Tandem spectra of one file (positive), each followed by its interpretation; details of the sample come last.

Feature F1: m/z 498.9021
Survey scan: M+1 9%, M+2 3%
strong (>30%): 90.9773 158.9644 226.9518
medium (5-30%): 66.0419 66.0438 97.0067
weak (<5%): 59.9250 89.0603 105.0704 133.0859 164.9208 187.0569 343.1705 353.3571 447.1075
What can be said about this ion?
Probably not a sample metabolite as such: salt cluster ion, C7H3O10F6Na6+. Estimated probability 0.96. RT = 672 s CE 27.5.

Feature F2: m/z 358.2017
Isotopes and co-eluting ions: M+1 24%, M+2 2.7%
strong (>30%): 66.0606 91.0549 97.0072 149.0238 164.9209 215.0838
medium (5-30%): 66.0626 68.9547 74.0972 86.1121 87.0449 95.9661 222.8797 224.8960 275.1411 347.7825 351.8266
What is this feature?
Tentative composition C21H28NO4+. A better scan would help confirm this. Much of the strong signal is not assigned to this ion. RT = 673 s CE 27.5.

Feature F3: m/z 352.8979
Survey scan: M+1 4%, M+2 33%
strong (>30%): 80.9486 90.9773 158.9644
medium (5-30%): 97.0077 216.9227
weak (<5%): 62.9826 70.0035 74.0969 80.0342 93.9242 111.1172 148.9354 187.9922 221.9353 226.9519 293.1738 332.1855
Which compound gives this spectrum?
Likely inorganic or metal-containing ion. Estimated probability 0.80. RT = 673 s CE 27.5.

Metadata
Sample origin: Homo sapiens
Mass spectrometer: Thermo Q Exactive Orbitrap
Treatment: adipogenic differentiation cocktail
Extract: ACN phase
Strain: TERT-hWA
Method: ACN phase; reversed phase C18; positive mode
Time: day 6
Material: Adipocyte spheroids
Title: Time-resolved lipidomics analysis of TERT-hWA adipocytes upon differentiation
